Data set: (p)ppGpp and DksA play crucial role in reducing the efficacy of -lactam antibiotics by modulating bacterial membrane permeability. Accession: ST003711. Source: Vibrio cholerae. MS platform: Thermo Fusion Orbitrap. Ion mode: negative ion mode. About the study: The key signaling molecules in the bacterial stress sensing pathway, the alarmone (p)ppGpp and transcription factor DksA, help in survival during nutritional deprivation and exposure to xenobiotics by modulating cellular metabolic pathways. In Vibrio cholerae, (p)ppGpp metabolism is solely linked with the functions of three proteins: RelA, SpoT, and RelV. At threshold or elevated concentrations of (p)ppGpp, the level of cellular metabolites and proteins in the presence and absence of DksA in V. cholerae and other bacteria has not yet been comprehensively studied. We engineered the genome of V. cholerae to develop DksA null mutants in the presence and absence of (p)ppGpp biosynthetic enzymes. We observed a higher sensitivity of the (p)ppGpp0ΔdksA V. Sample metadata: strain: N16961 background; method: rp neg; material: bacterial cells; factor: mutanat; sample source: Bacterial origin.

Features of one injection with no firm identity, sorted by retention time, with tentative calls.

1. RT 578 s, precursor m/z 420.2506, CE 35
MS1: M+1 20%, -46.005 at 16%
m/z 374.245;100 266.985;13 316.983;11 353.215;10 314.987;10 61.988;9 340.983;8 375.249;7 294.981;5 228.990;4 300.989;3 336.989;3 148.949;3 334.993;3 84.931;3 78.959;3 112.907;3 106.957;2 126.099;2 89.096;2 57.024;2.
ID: The ion is C22H34N3O5-. Likely class: Benzene and substituted derivatives. This scan alone may not settle the call. (p = 0.94).
Assigned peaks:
374.245 = C21H32N3O3- loss of CH2O2

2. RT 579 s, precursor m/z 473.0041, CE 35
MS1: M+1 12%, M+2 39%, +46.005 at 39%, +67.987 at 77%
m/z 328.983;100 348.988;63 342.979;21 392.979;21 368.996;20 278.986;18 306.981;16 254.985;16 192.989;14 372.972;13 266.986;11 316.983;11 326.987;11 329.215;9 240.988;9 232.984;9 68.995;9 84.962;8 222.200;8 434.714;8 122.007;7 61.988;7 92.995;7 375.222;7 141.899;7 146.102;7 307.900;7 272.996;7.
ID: Likely inorganic or metal-containing ion. (p = 0.80)

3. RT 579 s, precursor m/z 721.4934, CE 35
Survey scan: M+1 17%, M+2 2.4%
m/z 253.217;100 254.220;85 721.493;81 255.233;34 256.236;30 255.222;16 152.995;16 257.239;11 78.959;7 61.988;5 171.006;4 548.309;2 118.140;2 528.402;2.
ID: Ion formula probably C38H72O10P-.

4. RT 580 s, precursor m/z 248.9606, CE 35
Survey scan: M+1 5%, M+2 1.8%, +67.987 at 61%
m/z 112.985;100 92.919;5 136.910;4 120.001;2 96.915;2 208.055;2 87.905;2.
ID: Likely inorganic or metal-containing ion. This scan alone may not settle the call. (p = 0.78)

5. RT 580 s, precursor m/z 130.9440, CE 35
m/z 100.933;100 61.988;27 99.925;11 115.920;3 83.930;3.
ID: Likely inorganic or metal-containing ion. (p = 0.80)

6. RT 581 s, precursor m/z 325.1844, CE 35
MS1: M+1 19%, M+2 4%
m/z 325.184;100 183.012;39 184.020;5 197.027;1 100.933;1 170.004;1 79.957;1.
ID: Tentatively 4-dodecan-6-ylbenzenesulfonic acid, CCCCCCC(CCCCC)c1ccc(S(=O)(=O)O)cc1 or a related isomer (C18H30O3S, [M-H]-). (p = 0.52).
Assigned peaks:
325.184 = precursor
184.020 = C8H8O3S-•
183.012 = C8H7O3S-
Chance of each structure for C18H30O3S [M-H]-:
4-dodecan-3-ylbenzenesulfonic acid, CCCCCCCCCC(CC)c1ccc(S(=O)(=O)O)cc1: 30%
4-dodecan-2-ylbenzenesulfonic acid, CCCCCCCCCCC(C)c1ccc(S(=O)(=O)O)cc1: 9%
4-dodecan-6-ylbenzenesulfonic acid, CCCCCCC(CCCCC)c1ccc(S(=O)(=O)O)cc1: 3%
4-(4,6,8-trimethylnonan-3-yl)benzenesulfonic acid, CCC(c1ccc(S(=O)(=O)O)cc1)C(C)CC(C)CC(C)C: 3%
something else: 55%

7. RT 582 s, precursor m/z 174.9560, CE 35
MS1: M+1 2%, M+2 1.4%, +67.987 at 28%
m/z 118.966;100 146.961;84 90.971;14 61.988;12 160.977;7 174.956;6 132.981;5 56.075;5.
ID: Likely calcium adduct ion: CaC3H3O6-. (p = 0.89)

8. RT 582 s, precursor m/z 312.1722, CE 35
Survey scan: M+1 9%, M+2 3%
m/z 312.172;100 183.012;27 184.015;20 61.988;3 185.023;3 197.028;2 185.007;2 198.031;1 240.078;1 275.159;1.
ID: The ion is C17H27O3S-. The selected precursor is its M+1 isotope peak. (p = 0.98)
